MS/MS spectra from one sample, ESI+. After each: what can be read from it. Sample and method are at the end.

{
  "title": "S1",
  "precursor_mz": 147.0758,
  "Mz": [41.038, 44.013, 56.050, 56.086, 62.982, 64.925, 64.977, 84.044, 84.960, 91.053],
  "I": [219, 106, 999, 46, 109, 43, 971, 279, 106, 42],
  "ion": ["C3H5+", "CH2NO+", "C3H6N+ (C2H5NO3 lost)", "", "", "", "", "C4H6NO+ (CH5NO2 lost)", "", ""]
}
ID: Tentatively Glutamine, NC(=O)CCC(N)C(=O)O (C5H10N2O3, [M+H]+). Class: Carboxylic acids and derivatives. A better scan would help confirm this. Elutes at 0.9 min.
Possible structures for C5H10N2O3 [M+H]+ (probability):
Glutamine, NC(=O)CCC(N)C(=O)O (66%)
none of these (34%)

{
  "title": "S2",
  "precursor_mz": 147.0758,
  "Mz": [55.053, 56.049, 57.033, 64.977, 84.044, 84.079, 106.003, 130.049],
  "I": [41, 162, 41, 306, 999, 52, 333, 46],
  "ion": ["C4H7+ (CH4N2O3 lost)", "C3H6N+ (C2H5NO3 lost)", "C3H5O+ (C2H6N2O2 lost)", "", "C4H6NO+ (CH5NO2 lost)", "", "", "C5H8NO3+ (NH3 lost)"]
}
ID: [M+H]+ of C5H10N2O3, probably Glutamine, NC(=O)CCC(N)C(=O)O. Class: Carboxylic acids and derivatives. A better scan would help confirm this. Elutes at 0.9 min.
Possible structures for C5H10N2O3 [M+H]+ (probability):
Glutamine, NC(=O)CCC(N)C(=O)O (85%)
none of these (15%)

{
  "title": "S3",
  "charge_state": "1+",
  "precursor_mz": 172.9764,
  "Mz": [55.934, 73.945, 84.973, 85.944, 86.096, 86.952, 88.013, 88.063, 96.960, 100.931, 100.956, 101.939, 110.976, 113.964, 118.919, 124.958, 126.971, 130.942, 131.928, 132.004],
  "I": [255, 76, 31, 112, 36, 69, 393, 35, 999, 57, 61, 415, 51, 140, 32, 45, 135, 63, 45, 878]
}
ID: Reads as inorganic or metal-containing ion. Elutes at 0.9 min.

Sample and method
Source: Thapsia garganica
Preparation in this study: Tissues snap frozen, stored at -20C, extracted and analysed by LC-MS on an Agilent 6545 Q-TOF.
Project: Thapsia Chemical Defense
Accession: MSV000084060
